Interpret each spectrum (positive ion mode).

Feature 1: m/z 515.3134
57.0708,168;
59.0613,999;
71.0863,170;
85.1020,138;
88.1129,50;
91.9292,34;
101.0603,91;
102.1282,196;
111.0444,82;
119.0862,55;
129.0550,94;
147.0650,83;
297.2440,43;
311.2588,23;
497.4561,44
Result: Tentative formulas, best first: C26H47N2O6S+, score 0.15. By mass alone: 119.0862 C9H11+, 102.1282 C6H16N+, 85.1020 C6H13+, 71.0863 C5H11+, 59.0613 C2H7N2+, 57.0708 C4H9+. Retention 2.6 min.

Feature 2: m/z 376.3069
56.0154,20;
57.0708,32 [C4H9+];
70.0660,176 [C4H8N+];
71.0863,25 [C5H11+];
91.9318,102;
103.0395,511 [C4H7O3+];
132.1026,49 [C6H14NO2+];
146.0813,26 [C6H12NO3+];
146.1180,102 [C7H16NO2+];
238.2516,33;
271.0847,26;
300.2902,611 [C18H38NO2+ (loss of C2H4O3)];
301.2934,35;
305.7172,25;
314.2699,209 [C18H36NO3+ (loss of C2H6O2)];
363.1252,24;
376.3051,999 [precursor]
Result: Ion C20H42NO5+, likely [M+H]+ of C20H41NO5; structure open. Confidence 0.85. Retention 2.6 min.

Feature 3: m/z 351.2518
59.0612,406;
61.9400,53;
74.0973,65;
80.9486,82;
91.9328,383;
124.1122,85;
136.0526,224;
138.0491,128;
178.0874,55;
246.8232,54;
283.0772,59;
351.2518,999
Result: Composition C21H35O4+; not identified further. A better scan would help confirm this. Retention 2.6 min.

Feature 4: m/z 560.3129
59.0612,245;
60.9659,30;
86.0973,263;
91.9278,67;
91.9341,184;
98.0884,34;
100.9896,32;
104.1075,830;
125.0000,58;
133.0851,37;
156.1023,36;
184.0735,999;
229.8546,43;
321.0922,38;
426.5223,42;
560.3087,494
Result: By mass alone: 104.1075 C5H14NO+, 86.0973 C5H12N+, 59.0612 C2H7N2+. Retention 2.6 min.

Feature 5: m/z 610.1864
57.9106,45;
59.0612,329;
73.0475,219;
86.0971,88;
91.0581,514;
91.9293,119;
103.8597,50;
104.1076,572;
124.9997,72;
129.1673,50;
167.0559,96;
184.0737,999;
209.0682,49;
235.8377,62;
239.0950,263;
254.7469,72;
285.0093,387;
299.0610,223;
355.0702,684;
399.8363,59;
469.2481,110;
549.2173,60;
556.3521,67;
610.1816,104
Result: Reads as siloxane background ion. A better scan would help confirm this. Confidence 0.93. Retention 2.6 min.

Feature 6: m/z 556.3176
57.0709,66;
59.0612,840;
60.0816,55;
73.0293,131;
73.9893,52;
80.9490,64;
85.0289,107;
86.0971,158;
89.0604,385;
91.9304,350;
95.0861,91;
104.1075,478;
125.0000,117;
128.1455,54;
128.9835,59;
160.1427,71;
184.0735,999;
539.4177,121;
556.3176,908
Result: By mass alone: 104.1075 C5H14NO+, 95.0861 C7H11+, 89.0604 C4H9O2+, 86.0971 C5H12N+, 85.0289 C4H5O2+, 73.0293 C3H5O2+, 60.0816 C3H10N+, 59.0612 C2H7N2+, 57.0709 C4H9+. Retention 2.6 min.

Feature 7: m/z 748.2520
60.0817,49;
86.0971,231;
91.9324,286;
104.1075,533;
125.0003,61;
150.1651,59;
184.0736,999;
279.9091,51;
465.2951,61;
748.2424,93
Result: By mass alone: 104.1075 C5H14NO+, 86.0971 C5H12N+. Retention 2.7 min.

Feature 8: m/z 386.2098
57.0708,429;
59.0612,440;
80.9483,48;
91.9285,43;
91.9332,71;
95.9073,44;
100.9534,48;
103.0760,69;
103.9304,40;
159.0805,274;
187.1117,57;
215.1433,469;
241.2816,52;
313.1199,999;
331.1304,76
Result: By mass alone: 59.0612 C2H7N2+, 57.0708 C4H9+. Retention 2.7 min.

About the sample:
Organism: Homo sapiens
Instrument: Q-Exactive
Preparation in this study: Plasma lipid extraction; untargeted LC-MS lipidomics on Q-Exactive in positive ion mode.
Material: plasma
Method: positive mode LC-MS, Q-Exactive
Clinical group: early-stage lung cancer
Project: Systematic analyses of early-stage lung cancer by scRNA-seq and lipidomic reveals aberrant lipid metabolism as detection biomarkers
